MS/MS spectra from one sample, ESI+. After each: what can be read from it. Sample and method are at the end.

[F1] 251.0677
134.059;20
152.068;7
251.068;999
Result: The ion is C14H12NaO3+. This ion alone may not settle the call. RT = 5.4 min

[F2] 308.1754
134.060;999 C8H8NO+ (*C(=O)c1ccccc1NC)
135.063;61
144.080;124 C10H10N+ (*CCc1c[nH]c2ccccc12)
165.102;34
175.122;45 C11H15N2+ (*N(C)CCc1c[nH]c2ccccc12)
308.175;790 C19H22N3O+ precursor
Result: [M+H]+ of C19H21N3O, probably Evodiamide, CNc1ccccc1C(=O)N(C)CCc1c[nH]c2ccccc12. Estimated probability 0.74. RT = 5.2 min.
Candidates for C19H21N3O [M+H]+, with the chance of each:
- Evodiamide, CNc1ccccc1C(=O)N(C)CCc1c[nH]c2ccccc12: 74%
- none of these: 26%

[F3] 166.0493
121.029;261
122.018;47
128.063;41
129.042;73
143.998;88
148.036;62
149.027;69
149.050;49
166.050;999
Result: Tentative composition C8H8NO3+. RT = 5.5 min

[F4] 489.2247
259.098;16
264.100;50
265.103;14
282.111;11
329.189;12
373.177;47
374.185;14
401.243;97
402.249;25
427.221;20 C27H32NaO3+ (CH2O3 lost)
445.235;152 C27H34NaO4+ (CO2 lost)
446.237;51
469.245;10
489.225;999 C28H34NaO6+ precursor
Result: Likely formula C28H34O6 ([M+Na]+, ion C28H34NaO6+). Estimated probability 0.86. RT = 5.6 min

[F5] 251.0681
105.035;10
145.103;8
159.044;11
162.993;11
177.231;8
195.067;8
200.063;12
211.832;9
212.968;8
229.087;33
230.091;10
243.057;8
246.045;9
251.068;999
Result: The ion is C14H12NaO3+. This ion alone may not settle the call. RT = 5.4 min

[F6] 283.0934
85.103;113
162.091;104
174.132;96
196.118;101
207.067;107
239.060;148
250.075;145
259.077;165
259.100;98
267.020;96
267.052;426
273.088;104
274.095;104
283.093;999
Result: The ion is C15H16NaO4+. This ion alone may not settle the call. RT = 5.3 min

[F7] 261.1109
128.057;35
145.028;40 C9H5O2+
162.028;42
175.038;188 C10H7O3+ (C5H10O lost)
176.041;57
191.033;39 C10H7O4+ (C5H10 lost)
203.035;66
205.020;59
205.050;513 C11H9O4+ (C4H8 lost)
206.052;54
216.078;46
229.050;45
259.098;39
261.113;999 C15H17O4+ precursor
Result: Likely formula C15H16O4 ([M+H]+, ion C15H17O4+). A better scan would help confirm this. Estimated probability 0.73. RT = 5.6 min.
Candidates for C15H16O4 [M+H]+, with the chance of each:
- 5-hydroxy-7-methoxy-8-(3-methylbut-2-enyl)chromen-4-one, COc1cc(O)c2c(=O)ccoc2c1CC=C(C)C (in silico): 6%
- 5-hydroxy-7-methoxy-6-(3-methylbut-2-enyl)chromen-2-one, COc1cc2oc(=O)ccc2c(O)c1CC=C(C)C: 5%
- 5-hydroxy-8-methoxy-3-(1-pentenyl)isocoumarin, CCCC=Cc1cc2c(O)ccc(OC)c2c(=O)o1: 3%
- none of these: 86%

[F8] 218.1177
83.047;79
132.042;63
134.059;999 C8H8NO+ (C5H8O lost)
152.982;63
157.102;73 C12H13+ (CH3NO2 lost)
159.032;60
169.021;131
170.985;63
182.020;68
182.052;90
189.033;63
201.166;76
205.069;73
218.119;343
Result: Likely formula C13H15NO2 ([M+H]+, ion C13H16NO2+). Estimated probability 0.74. RT = 5.1 min

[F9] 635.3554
120.082;312
199.188;239
205.092;346 C6H13N4O4+
229.084;877 C14H13O3+
233.165;253 C14H21N2O+
269.746;263
331.186;823
352.169;249 C25H22NO+
405.128;823
406.133;322
409.188;307 C22H25N4O4+
523.740;224
603.522;492
635.351;999 C34H47N6O6+ precursor
Result: Tentative composition C34H47N6O6+. A better scan would help confirm this. Estimated probability 0.72. RT = 5.7 min.
Candidates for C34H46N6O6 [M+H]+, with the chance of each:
- CC(C)CC1NC(=O)CNC(=O)C(CC(C)C)NC(=O)C(Cc2ccccc2)NC(=O)CNC(=O)C(Cc2ccccc2)NC1=O: 24%
- CC(C)CC1NC(=O)CNC(=O)C(Cc2ccccc2)NC(=O)C(CC(C)C)NC(=O)CNC(=O)C(Cc2ccccc2)NC1=O: 3%
- none of these: 73%

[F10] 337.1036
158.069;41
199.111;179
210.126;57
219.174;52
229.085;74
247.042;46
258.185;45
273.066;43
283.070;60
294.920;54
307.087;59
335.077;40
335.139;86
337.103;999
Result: The ion is C18H18NaO5+. This ion alone may not settle the call. RT = 5.7 min

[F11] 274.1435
185.059;53 C12H9O2+ (C4H11NO lost)
213.058;46
214.063;51
229.085;999 C14H13O3+ (C2H7N lost)
230.054;83
230.091;151
231.094;48
233.093;59
257.067;47
258.072;51
259.042;45
266.068;81
272.097;100
272.129;55
Result: The ion is C16H20NO3+. A better scan would help confirm this. Estimated probability 0.97. RT = 5.4 min

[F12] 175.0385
91.054;38 C7H7+ (C3O3 lost)
119.050;39
121.030;9
124.040;7
131.081;8
135.065;6
136.031;11
142.047;8
147.044;190 C9H7O2+ (CO lost)
161.036;10
165.152;13
170.042;18
173.050;17
175.039;999 C10H7O3+ precursor
Result: The ion is C10H7O3+. A better scan would help confirm this. Estimated probability 0.98. RT = 5.5 min

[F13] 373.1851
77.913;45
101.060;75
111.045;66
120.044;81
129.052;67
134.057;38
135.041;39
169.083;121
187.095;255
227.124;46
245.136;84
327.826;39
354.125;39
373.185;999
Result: The ion is C18H29O8+. A better scan would help confirm this. RT = 5.2 min

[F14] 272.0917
106.089;34
172.076;52 C11H10NO+
198.091;52 C13H12NO+ (C2H2O3 lost)
200.067;36
214.049;34 C12H8NO3+ (C3H6O lost)
216.148;29
229.088;32
230.084;36
244.062;68
256.264;107
257.068;485
258.016;35
258.066;78
272.090;999 C15H14NO4+ precursor
Result: Tentative composition C15H14NO4+. Estimated probability 0.58. RT = 5.3 min

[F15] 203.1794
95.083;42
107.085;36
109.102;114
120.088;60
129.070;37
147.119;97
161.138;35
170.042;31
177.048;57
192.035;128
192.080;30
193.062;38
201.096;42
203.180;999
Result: Tentative composition C15H23+. RT = 5.7 min

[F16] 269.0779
154.062;103
155.087;106
172.057;89
213.052;225
229.086;999 C14H13O3+ (HNaO lost)
230.086;267
241.055;100
251.066;684 C14H12NaO3+ (H2O lost)
257.070;270
257.301;106
259.085;161
260.066;145
266.071;645
267.067;131
Result: Tentative composition C14H14NaO4+. A better scan would help confirm this. Estimated probability 0.78. RT = 5.4 min

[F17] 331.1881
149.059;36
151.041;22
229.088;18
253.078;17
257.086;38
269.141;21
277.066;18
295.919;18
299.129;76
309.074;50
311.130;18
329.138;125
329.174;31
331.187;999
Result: Tentative composition C18H28NaO4+. This ion alone may not settle the call. RT = 5.7 min

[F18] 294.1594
134.060;999 C8H8NO+ (*C(=O)c1ccccc1NC)
135.063;91
144.079;48 C10H10N+ (*CCc1c[nH]c2ccccc12)
294.162;474 C18H20N3O+ precursor
Result: [M+H]+ of C18H19N3O, probably N-[2-(1H-indol-3-yl)ethyl]-2-(methylamino)benzamide, CNc1ccccc1C(=O)NCCc1c[nH]c2ccccc12. Estimated probability 0.80. RT = 5.2 min.
Candidates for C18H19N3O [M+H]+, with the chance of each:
- N-[2-(1H-indol-3-yl)ethyl]-2-(methylamino)benzamide, CNc1ccccc1C(=O)NCCc1c[nH]c2ccccc12: 80%
- none of these: 20%

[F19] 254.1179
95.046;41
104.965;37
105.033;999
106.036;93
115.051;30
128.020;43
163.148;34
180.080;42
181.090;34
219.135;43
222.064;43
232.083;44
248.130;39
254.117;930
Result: Candidate ion formulas, none certain: C16H16NO2+ 0.39. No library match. RT = 5.3 min

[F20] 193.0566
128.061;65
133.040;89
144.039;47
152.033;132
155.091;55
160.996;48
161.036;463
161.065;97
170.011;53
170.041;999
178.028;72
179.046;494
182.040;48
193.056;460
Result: Reads as calcium adduct ion (CaC6H17O2S+). Estimated probability 0.59. RT = 5.6 min

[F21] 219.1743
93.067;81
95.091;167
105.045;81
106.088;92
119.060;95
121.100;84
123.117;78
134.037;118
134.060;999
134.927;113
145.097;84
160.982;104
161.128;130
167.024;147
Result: The ion is C15H23O+. A better scan would help confirm this. Much of the strong signal is not assigned to this ion. RT = 5.1 min

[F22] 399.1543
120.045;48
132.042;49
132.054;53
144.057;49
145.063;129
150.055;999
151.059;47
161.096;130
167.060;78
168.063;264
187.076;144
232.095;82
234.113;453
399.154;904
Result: Candidate ion formulas, none certain: C21H23N2O6+ 0.53. Top candidate: [M+H]+ of C21H22N2O6. Under C21H23N2O6+: fragments: 232.095 C13H14NO3+, 187.076 C12H11O2+, 168.063 C8H10NO3+, 167.060 C11H7N2+, 161.096 C11H13O+, 150.055 C8H8NO2+, 145.063 C10H9O+, 132.042 C8H6NO+, 120.045 C7H6NO+. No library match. RT = 5.3 min

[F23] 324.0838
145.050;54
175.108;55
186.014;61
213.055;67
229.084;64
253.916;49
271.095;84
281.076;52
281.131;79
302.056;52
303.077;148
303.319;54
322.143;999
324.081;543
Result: The ion is C16H15NNaO5+. This ion alone may not settle the call. Much of the strong signal is not assigned to this ion. RT = 5.3 min

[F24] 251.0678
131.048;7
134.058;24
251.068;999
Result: The ion is C14H12NaO3+. This ion alone may not settle the call. RT = 5.4 min

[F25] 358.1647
120.044;936 C7H6NO+
137.063;79
149.083;65
173.011;67
186.101;136
203.108;97
204.102;999 C12H14NO2+
205.106;67
241.068;75
260.834;67
324.122;105 C19H18NO4+ (CH6O lost)
340.143;69
356.111;115
356.150;426
Result: Tentative composition C20H24NO5+. Estimated probability 0.84. RT = 5.2 min

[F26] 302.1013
119.070;44
181.093;58
240.135;48
243.064;43 C14H11O4+ (C2H5NO lost)
257.076;52
258.072;91 C14H12NO4+ (C2H4O lost)
259.098;123
272.053;230 C14H10NO5+ (C2H6 lost)
287.025;76
287.079;999
288.076;77
298.098;105
300.093;45
302.101;971 C16H16NO5+ precursor
Result: Tentative composition C16H16NO5+. Estimated probability 0.66. RT = 5.1 min

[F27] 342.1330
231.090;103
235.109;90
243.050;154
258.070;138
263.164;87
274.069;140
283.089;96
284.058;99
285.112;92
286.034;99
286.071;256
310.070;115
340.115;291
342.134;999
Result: Tentative composition C19H20NO5+. RT = 5.1 min

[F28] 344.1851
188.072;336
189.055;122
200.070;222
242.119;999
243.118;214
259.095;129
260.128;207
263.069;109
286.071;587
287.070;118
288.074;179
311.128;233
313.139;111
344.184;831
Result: Tentative composition C20H26NO4+. RT = 5.6 min

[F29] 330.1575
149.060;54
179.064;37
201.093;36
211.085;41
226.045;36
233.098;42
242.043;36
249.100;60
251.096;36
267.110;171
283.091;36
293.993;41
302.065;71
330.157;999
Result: The ion is C19H21N3NaO+. This ion alone may not settle the call. RT = 5.2 min

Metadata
Organism: Citrus sinensis
Instrument: maXis 4G
Preparation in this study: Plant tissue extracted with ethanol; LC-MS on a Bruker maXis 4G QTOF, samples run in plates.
Health: Sick
Hlb disease rating: 5
Strain: Valencia
Genotype: rootstock: Swingle
Material: Roots
Data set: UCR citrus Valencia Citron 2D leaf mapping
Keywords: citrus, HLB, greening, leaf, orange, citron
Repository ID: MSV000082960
